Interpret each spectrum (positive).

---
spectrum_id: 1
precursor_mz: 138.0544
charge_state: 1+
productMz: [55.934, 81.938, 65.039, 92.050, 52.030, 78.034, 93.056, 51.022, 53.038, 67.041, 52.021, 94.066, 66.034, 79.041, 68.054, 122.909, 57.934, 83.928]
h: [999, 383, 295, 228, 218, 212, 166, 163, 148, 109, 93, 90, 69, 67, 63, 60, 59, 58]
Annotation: Composition C7H8NO2+; not identified further. Class: Pyridines and derivatives. Estimated probability 1.00. Retention time: 0.4 min.
Peak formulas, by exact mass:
94.066 C6H8N+ loss of CO2
92.050 C6H6N+ loss of CH2O2
78.034 C5H4N+ loss of C2H4O2
66.034 C4H4N+ loss of C3H4O2
65.039 C5H5+ loss of C2H3NO2
53.038 C4H5+ loss of C3H3NO2
51.022 C4H3+ loss of C3H5NO2

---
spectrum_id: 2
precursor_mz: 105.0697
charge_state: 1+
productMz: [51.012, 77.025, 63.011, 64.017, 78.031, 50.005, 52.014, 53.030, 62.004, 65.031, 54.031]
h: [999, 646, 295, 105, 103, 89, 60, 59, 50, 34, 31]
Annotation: Ion formula probably C8H9+. Much of the strong signal is not assigned to this ion. Retention time: 3.0 min.

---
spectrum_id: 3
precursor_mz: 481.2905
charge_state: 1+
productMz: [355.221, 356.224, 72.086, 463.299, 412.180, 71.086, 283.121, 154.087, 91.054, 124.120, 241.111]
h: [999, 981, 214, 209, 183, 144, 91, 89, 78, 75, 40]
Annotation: Ion formula probably C28H42NaO5+. This scan alone may not settle the call. Much of the strong signal is not assigned to this ion. Retention time: 4.5 min.

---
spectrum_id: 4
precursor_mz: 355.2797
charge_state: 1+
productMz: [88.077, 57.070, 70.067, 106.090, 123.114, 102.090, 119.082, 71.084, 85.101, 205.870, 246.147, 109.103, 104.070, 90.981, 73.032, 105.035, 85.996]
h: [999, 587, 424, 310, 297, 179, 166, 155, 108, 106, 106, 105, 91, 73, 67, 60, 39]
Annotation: Low-mass fragments fit 104.070 C4H10NO2+, 88.077 C4H10NO+, 85.101 C6H13+, 71.084 C5H11+, 57.070 C4H9+. Retention time: 4.2 min.

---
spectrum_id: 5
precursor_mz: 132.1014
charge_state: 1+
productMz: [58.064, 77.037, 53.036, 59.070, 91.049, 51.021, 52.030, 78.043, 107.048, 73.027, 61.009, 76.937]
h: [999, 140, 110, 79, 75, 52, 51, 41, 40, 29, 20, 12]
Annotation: Composition C6H14NO2+; not identified further. This scan alone may not settle the call. Estimated probability 0.98. Retention time: 4.2 min.
Candidates, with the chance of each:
Alanine betaine, CC(C(=O)[O-])[N+](C)(C)C as [M+H]+ (0.30)
(2-methoxy-2-oxoethyl)-trimethylazanium, COC(=O)C[N+](C)(C)C as [M]+ (0.06)
Beta-alanine betaine, C[N+](C)(C)CCC(=O)[O-] as [M+H]+ (0.04)
(3-hydroxy-2-oxopropyl)-trimethylazanium, C[N+](C)(C)CC(=O)CO as [M]+ (0.03)
other (0.57)
Peak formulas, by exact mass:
58.064 C3H8N+ loss of C3H6O2
51.021 C4H3+ loss of C2H11NO2

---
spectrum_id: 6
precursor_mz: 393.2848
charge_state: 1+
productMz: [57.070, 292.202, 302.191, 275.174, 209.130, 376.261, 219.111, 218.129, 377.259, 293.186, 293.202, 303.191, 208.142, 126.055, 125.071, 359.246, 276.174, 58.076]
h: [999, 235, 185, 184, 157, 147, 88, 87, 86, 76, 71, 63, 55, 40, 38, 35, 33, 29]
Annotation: [M+NH4]+ of C21H33N3O3; best candidate, uncertain: CC(C)(C)C(=O)Nc1cc(NC(=O)C(C)(C)C)cc(NC(=O)C(C)(C)C)c1. Estimated probability 0.70. Retention time: 3.2 min.
Candidates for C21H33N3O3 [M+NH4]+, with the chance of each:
CC(C)(C)C(=O)Nc1cc(NC(=O)C(C)(C)C)cc(NC(=O)C(C)(C)C)c1 (0.70)
CC(C)(C)C(=O)Nc1cccc(NC(=O)C(C)(C)C)c1NC(=O)C(C)(C)C (0.04)
other (0.26)
Peak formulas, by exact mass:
376.261 C21H34N3O3+ loss of NH3
293.186 C16H25N2O3+ loss of C5H12N2
292.202 C16H26N3O2+ loss of C5H11NO
275.174 C16H23N2O2+ loss of C5H14N2O
219.111 C12H15N2O2+ loss of C9H22N2O
208.142 C11H18N3O+ loss of C10H19NO2
126.055 C6H8NO2+
57.070 C4H9+

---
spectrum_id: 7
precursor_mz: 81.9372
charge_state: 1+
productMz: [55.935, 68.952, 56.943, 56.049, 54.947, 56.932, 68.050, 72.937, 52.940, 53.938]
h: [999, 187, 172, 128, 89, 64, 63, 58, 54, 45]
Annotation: Likely inorganic or metal-containing ion. Estimated probability 0.80. Retention time: 0.5 min.

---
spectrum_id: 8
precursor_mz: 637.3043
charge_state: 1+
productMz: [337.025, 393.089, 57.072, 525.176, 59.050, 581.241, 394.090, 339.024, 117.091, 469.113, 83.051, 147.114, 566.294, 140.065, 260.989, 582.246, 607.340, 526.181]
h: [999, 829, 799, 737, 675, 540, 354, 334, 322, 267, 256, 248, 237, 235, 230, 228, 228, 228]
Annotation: [M+H]+ of C33H50O8P2; best candidate, uncertain: CC(C)(C)c1ccc(OP2(=O)OCC3(CO2)COP(=O)(Oc2ccc(C(C)(C)C)cc2C(C)(C)C)OC3)c(C(C)(C)C)c1. This scan alone may not settle the call. Estimated probability 0.60. Retention time: 4.7 min.
Candidates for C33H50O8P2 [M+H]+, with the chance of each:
CC(C)(C)c1ccc(OP2(=O)OCC3(CO2)COP(=O)(Oc2ccc(C(C)(C)C)cc2C(C)(C)C)OC3)c(C(C)(C)C)c1 (0.60)
other (0.40)
Peak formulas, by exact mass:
581.241 C29H43O8P2+ loss of C4H8
525.176 C25H35O8P2+ loss of C8H16
469.113 C21H27O8P2+ loss of C12H24
393.089 C15H23O8P2+
260.989 C5H11O8P2+
117.091 C6H13O2+
83.051 C5H7O+
59.050 C3H7O+

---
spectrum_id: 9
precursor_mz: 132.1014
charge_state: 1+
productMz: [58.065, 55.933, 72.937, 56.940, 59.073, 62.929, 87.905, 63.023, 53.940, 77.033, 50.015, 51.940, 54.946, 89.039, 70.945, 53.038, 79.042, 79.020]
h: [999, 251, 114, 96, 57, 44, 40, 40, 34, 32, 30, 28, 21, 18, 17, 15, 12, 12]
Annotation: Likely formula C6H13NO2 ([M+H]+, ion C6H14NO2+). Estimated probability 0.81. Retention time: 0.3 min.
Peak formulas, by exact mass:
58.065 C3H8N+ loss of C3H6O2

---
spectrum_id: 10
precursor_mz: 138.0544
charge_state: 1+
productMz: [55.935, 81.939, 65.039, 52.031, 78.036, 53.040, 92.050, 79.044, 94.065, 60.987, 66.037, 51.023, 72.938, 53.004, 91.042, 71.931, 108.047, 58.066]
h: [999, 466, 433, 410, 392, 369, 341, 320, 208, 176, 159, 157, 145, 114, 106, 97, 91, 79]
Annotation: Composition C7H8NO2+; not identified further. Much of the strong signal is not assigned to this ion. Retention time: 1.1 min.

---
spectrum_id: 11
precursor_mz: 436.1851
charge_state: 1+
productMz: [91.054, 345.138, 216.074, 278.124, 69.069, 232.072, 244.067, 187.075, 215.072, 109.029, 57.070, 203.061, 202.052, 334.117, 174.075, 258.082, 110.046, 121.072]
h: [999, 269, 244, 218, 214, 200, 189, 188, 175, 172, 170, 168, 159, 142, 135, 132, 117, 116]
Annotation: Low-mass fragments fit 69.069 C5H9+, 57.070 C4H9+. Retention time: 3.2 min.

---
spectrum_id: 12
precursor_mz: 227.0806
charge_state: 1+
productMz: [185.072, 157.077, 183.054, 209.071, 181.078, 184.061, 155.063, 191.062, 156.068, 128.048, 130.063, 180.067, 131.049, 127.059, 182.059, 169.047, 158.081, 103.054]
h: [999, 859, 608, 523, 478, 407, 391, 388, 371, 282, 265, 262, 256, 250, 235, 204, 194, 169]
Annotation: Likely formula C13H10N2O2 ([M+H]+, ion C13H11N2O2+). This scan alone may not settle the call. Estimated probability 0.76. Retention time: 2.0 min.
Peak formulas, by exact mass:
209.071 C13H9N2O+ loss of H2O
191.062 C13H7N2+ loss of 2 H2O
185.072 C11H9N2O+ loss of C2H2O
183.054 C11H7N2O+ loss of C2H4O
182.059 C12H8NO+ loss of CH3NO
157.077 C10H9N2+ loss of C3H2O2
131.049 C9H7O+ loss of C4H4N2O
130.063 C9H8N+ loss of C4H3NO2
128.048 C9H6N+ loss of C4H5NO2
103.054 C8H7+ loss of C5H4N2O2

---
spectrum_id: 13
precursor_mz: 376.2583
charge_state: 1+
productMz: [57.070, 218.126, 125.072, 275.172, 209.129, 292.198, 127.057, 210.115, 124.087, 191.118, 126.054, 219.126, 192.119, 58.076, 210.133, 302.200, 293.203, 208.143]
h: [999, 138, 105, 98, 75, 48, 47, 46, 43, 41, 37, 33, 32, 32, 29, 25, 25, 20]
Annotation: [M+H]+ of C21H33N3O3; best candidate, uncertain: CC(C)(C)C(=O)Nc1cc(NC(=O)C(C)(C)C)cc(NC(=O)C(C)(C)C)c1. Estimated probability 0.63. Retention time: 3.3 min.
Candidates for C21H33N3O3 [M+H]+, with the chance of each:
CC(C)(C)C(=O)Nc1cc(NC(=O)C(C)(C)C)cc(NC(=O)C(C)(C)C)c1 (0.63)
CC(C)CC(=O)Nc1cc(NC(=O)C(C)(C)C)cc(NC(=O)C(C)(C)C)c1 (0.07)
CC(C)(C)C(=O)Nc1cccc(NC(=O)C(C)(C)C)c1NC(=O)C(C)(C)C (0.03)
CC(C)(C)C(=O)Nc1ccc(NC(=O)C(C)(C)C)c(NC(=O)C(C)(C)C)c1 (0.03)
other (0.24)
Peak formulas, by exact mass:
292.198 C16H26N3O2+ loss of C5H8O
275.172 C16H23N2O2+ loss of C5H11NO
218.126 C12H16N3O+ loss of C9H18O2
209.129 C11H17N2O2+ loss of C10H17NO
191.118 C11H15N2O+ loss of C10H19NO2
125.072 C6H9N2O+
124.087 C6H10N3+
57.070 C4H9+

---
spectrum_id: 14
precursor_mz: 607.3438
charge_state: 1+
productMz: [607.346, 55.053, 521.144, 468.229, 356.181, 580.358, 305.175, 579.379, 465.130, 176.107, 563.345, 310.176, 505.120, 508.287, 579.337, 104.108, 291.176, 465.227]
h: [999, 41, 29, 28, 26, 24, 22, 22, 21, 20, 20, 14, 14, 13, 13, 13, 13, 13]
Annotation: Low-mass fragments fit 104.108 C5H14NO+, 55.053 C4H7+. Commonly read as 104.108 (choline), though other structures fit. Retention time: 3.5 min.

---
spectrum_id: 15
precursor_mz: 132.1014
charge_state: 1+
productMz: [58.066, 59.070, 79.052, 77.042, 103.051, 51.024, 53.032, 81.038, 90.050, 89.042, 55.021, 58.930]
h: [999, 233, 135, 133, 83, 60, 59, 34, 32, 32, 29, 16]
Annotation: Composition C6H14NO2+; not identified further. This scan alone may not settle the call. Estimated probability 0.98. Retention time: 2.4 min.
Candidates, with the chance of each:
Alanine betaine, CC(C(=O)[O-])[N+](C)(C)C as [M+H]+ (0.26)
(2-methoxy-2-oxoethyl)-trimethylazanium, COC(=O)C[N+](C)(C)C as [M]+ (0.05)
Beta-alanine betaine, C[N+](C)(C)CCC(=O)[O-] as [M+H]+ (0.04)
(3-hydroxy-2-oxopropyl)-trimethylazanium, C[N+](C)(C)CC(=O)CO as [M]+ (0.03)
other (0.62)
Peak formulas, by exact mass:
79.052 C6H7+ loss of 2 H2O + NH3
58.066 C3H8N+ loss of C3H6O2
51.024 C4H3+ loss of C2H11NO2

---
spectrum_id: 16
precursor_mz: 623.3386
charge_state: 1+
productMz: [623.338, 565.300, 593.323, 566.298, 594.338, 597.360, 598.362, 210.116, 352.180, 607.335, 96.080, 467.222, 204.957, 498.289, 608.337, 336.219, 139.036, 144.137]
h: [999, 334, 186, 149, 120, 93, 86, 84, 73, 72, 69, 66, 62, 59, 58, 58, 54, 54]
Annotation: Unassigned. Retention time: 2.9 min.

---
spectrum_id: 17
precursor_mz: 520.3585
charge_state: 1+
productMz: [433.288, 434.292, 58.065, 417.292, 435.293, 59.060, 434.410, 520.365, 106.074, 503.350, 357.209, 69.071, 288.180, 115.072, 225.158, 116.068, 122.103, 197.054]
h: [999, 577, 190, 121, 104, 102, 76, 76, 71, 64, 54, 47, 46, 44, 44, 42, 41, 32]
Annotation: Low-mass fragments fit 59.060 C2H7N2+, 58.065 C3H8N+. Retention time: 3.9 min.

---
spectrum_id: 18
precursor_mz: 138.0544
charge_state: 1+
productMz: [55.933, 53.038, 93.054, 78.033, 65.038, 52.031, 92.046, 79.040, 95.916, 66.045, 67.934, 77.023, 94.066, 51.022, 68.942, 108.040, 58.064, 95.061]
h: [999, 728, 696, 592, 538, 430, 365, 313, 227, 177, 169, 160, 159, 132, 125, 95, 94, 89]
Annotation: Composition C7H8NO2+; not identified further. Class: Pyridines and derivatives. Estimated probability 1.00. Retention time: 1.8 min.
Peak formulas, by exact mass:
94.066 C6H8N+ loss of CO2
78.033 C5H4N+ loss of C2H4O2
65.038 C5H5+ loss of C2H3NO2
53.038 C4H5+ loss of C3H3NO2
51.022 C4H3+ loss of C3H5NO2

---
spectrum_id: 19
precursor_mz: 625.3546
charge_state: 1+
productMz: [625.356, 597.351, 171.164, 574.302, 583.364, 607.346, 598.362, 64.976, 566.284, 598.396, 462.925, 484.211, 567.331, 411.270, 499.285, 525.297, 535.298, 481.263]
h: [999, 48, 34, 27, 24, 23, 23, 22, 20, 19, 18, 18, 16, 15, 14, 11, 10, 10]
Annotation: Mass differences fit H2O to 607.346, C3H9N to 566.284. Retention time: 3.2 min.

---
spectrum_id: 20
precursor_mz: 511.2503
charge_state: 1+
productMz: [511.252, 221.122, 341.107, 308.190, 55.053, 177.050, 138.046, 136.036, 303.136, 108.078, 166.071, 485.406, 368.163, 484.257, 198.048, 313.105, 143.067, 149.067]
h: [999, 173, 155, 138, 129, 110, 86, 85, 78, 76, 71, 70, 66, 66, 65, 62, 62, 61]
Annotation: Low-mass fragments fit 55.053 C4H7+. Retention time: 2.2 min.

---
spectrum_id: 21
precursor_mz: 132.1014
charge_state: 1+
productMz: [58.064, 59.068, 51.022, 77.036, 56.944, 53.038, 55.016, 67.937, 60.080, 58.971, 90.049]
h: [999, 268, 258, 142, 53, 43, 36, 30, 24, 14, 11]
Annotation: Likely formula C6H13NO2 ([M+H]+, ion C6H14NO2+). Estimated probability 0.73. Retention time: 1.4 min.
Candidates, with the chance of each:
Alanine betaine, CC(C(=O)[O-])[N+](C)(C)C as [M+H]+ (0.33)
(2-methoxy-2-oxoethyl)-trimethylazanium, COC(=O)C[N+](C)(C)C as [M]+ (0.07)
Beta-alanine betaine, C[N+](C)(C)CCC(=O)[O-] as [M+H]+ (0.04)
(3-hydroxy-2-oxopropyl)-trimethylazanium, C[N+](C)(C)CC(=O)CO as [M]+ (0.04)
other (0.52)
Peak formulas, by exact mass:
58.064 C3H8N+ loss of C3H6O2
53.038 C4H5+ loss of C2H9NO2
51.022 C4H3+ loss of C2H11NO2

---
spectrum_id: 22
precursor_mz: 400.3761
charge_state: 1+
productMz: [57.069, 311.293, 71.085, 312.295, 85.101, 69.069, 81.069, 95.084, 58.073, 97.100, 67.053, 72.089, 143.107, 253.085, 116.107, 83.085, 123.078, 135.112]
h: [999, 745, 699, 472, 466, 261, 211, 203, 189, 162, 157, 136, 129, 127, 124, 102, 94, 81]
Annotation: Tentative formulas, best first: C24H50NO3+ 0.70. The first would be C24H49NO3 as [M+H]+. Assuming C24H50NO3+: main product ions: 311.293 C20H39O2+, 143.107 C8H15O2+, 123.078 C8H11O+, 116.107 C6H14NO+, 97.100 C7H13+, 95.084 C7H11+, 85.101 C6H13+, 83.085 C6H11+, 81.069 C6H9+, 71.085 C5H11+, 69.069 C5H9+, 67.053 C5H7+, 57.069 C4H9+. Retention time: 4.6 min.

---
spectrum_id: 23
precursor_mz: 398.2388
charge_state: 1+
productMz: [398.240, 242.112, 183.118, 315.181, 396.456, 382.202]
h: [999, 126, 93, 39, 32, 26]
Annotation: [M+Na]+ of C21H33N3O3; best candidate, uncertain: CC(C)(C)C(=O)Nc1cc(NC(=O)C(C)(C)C)cc(NC(=O)C(C)(C)C)c1. This ion alone may not settle the call. Estimated probability 0.61. Retention time: 3.3 min.
Peak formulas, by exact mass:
398.240 C21H33N3NaO3+ precursor
242.112 C13H17NNaO2+ loss of C8H16N2O
183.118 C14H15+

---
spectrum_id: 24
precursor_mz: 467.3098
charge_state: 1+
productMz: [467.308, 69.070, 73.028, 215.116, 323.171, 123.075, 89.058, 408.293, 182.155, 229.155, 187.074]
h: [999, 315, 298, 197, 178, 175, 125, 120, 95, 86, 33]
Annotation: Low-mass fragments fit 89.058 C4H9O2+, 73.028 C3H5O2+, 69.070 C5H9+. Commonly read as 89.058 (polyethylene glycol unit), though other structures fit. Tentative formulas, best first: C25H43N2O6+ 0.19. Retention time: 4.1 min.

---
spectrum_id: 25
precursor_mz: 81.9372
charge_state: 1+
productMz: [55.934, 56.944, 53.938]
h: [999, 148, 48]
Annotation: Likely inorganic or metal-containing ion. Estimated probability 0.80. Retention time: 0.9 min.

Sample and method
The study covers: Scopulariopsis sp, Beauveria sp.
Acquired on: 6545 Quadrupole Time-of-Flight
Preparation in this study: Fungal cultures on agar, extracted with ethyl acetate, analysed by LC-MS/MS on a 6545 Q-TOF (positive mode) for GNPS networking.
Material: fungal culture extract
Extract: ethyl acetate
Strain: CMB-F333
Dataset: FISH LIBRARY Lipodepsipeptides
